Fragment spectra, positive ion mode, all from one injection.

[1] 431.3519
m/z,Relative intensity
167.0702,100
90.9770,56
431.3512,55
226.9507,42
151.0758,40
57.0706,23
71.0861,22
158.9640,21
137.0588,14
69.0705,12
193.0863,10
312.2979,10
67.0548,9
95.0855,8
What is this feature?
Tentative composition C28H47O3+. Confidence 0.68. Elutes at 610 s.
Peaks: 57.0706 = C4H9+ | 67.0548 = C5H7+ | 69.0705 = C5H9+ | 71.0861 = C5H11+ | 95.0855 = C7H11+ | 151.0758 = C9H11O2+ | 167.0702 = C9H11O3+ | 193.0863 = C11H13O3+ | 431.3512 = C28H47O3+ precursor
Ranked candidates for C28H46O3 [M+H]+: CC(=CCC1=C(O)C(C)=C(C)C(=O)C1=O)CCCC(C)CCCC(C)CCCC(C)C, p=0.28 | CC1=C(C)C2=C(CCC(C)(CCCC(C)CCCC(C)CCCC(C)C)O2)C(=O)C1=O, p=0.16 | COC1=C(CC=C(C)CCCC(C)CCCC(C)CCCC(C)C)C(=O)C(C)=CC1=O, p=0.04 | none of these, p=0.52

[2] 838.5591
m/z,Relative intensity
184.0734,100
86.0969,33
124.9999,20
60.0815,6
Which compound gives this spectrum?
By mass alone: 86.0969 C5H12N+, 60.0815 C3H10N+. Elutes at 494 s.

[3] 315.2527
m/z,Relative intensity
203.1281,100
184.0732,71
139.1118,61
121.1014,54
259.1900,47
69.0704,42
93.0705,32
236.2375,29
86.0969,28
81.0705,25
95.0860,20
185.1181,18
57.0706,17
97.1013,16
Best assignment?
Neutral losses: C4H8 to 259.1900. By mass alone: 97.1013 C7H13+, 95.0860 C7H11+, 93.0705 C7H9+, 86.0969 C5H12N+, 81.0705 C6H9+, 69.0704 C5H9+, 57.0706 C4H9+. Elutes at 495 s.

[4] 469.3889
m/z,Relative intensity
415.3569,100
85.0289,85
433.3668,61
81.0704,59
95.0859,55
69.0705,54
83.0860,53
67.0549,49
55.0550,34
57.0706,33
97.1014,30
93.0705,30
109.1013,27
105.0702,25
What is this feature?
Neutral losses: 3 H2O to 415.3569. By mass alone: 109.1013 C8H13+, 105.0702 C8H9+, 97.1014 C7H13+, 95.0859 C7H11+, 93.0705 C7H9+, 85.0289 C4H5O2+, 83.0860 C6H11+, 81.0704 C6H9+, 69.0705 C5H9+, 67.0549 C5H7+, 57.0706 C4H9+, 55.0550 C4H7+. Elutes at 505 s.

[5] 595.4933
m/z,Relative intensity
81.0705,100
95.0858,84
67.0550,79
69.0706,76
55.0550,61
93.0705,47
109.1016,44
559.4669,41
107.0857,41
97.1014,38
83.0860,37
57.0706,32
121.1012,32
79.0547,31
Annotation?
C36H67O6+; most likely C36H66O6 as [M+H]+. No structure assigned. Confidence 0.87. Elutes at 548 s.
Peaks: 55.0550 = C4H7+ | 57.0706 = C4H9+ | 67.0550 = C5H7+ | 69.0706 = C5H9+ | 79.0547 = C6H7+ | 81.0705 = C6H9+ | 83.0860 = C6H11+ | 93.0705 = C7H9+ | 95.0858 = C7H11+ | 97.1014 = C7H13+ | 107.0857 = C8H11+ | 109.1016 = C8H13+ | 121.1012 = C9H13+

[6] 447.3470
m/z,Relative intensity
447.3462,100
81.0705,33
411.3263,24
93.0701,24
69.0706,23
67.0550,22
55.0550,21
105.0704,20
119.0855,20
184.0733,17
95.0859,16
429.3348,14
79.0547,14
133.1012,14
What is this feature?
Neutral losses: 2 H2O to 411.3263. By mass alone: 133.1012 C10H13+, 119.0855 C9H11+, 105.0704 C8H9+, 95.0859 C7H11+, 93.0701 C7H9+, 81.0705 C6H9+, 79.0547 C6H7+, 69.0706 C5H9+, 67.0550 C5H7+, 55.0550 C4H7+. Elutes at 504 s.

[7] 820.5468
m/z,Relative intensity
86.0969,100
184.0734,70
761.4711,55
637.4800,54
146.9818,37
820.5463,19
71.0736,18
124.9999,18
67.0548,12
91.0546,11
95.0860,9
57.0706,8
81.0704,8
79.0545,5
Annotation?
C44H80NNaO9P+; most likely C44H80NO9P as [M+Na]+. No structure assigned. Confidence 0.74. Elutes at 572 s.
Peaks: 57.0706 = C4H9+ | 67.0548 = C5H7+ | 79.0545 = C6H7+ | 81.0704 = C6H9+ | 86.0969 = C5H12N+ | 91.0546 = C7H7+ | 95.0860 = C7H11+ | 146.9818 = C2H5NaO4P+ | 820.5463 = C44H80NNaO9P+ precursor

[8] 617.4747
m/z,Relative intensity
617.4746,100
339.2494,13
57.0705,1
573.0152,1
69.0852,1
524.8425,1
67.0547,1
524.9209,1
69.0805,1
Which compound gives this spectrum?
By mass alone: 67.0547 C5H7+, 57.0705 C4H9+. Elutes at 539 s.

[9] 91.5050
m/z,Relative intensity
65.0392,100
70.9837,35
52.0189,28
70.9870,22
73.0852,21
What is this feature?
Unassigned. Elutes at 441 s.

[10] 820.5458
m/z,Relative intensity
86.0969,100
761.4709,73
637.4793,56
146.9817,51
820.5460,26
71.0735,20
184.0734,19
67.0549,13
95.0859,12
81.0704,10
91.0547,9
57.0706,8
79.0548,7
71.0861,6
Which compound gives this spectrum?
C44H80NNaO9P+; most likely C44H80NO9P as [M+Na]+. No structure assigned. Confidence 0.74. Elutes at 725 s.
Peaks: 57.0706 = C4H9+ | 67.0549 = C5H7+ | 71.0861 = C5H11+ | 79.0548 = C6H7+ | 81.0704 = C6H9+ | 86.0969 = C5H12N+ | 91.0547 = C7H7+ | 95.0859 = C7H11+ | 146.9817 = C2H5NaO4P+ | 820.5460 = C44H80NNaO9P+ precursor

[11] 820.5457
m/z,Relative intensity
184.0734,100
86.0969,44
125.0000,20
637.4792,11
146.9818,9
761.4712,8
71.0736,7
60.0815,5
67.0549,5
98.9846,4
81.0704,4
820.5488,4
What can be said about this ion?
By mass alone: 86.0969 C5H12N+, 60.0815 C3H10N+. Elutes at 529 s.

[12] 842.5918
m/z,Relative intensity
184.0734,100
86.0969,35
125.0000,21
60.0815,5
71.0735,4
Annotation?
A weak lead: PC 38:4;O2, C46H84NO10P, [M+H]+. Confidence 0.68. Elutes at 535 s.
Peaks: 60.0815 = C3H10N+ | 86.0969 = C5H12N+ | 125.0000 = C2H6O4P+ | 184.0734 = C5H15NO4P+

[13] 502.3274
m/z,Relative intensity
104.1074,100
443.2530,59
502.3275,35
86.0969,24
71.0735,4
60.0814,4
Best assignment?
C24H50NNaO6P+; most likely C24H50NO6P as [M+Na]+. No structure assigned. Class: Glycerophospholipids. Confidence 1.00. Elutes at 404 s.
Peaks: 60.0814 = C3H10N+ | 86.0969 = C5H12N+ | 104.1074 = C5H14NO+ | 443.2530 = C21H41NaO6P+ (C3H9N lost) | 502.3275 = C24H50NNaO6P+ precursor

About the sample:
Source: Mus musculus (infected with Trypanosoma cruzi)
Instrument: Q Exactive
Preparation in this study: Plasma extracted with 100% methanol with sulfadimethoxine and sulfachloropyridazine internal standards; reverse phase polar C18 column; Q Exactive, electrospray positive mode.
Sample: material: blood plasma; extract: methanol (100%); method: polar C18, positive mode, Q Exactive; run type: standard
Data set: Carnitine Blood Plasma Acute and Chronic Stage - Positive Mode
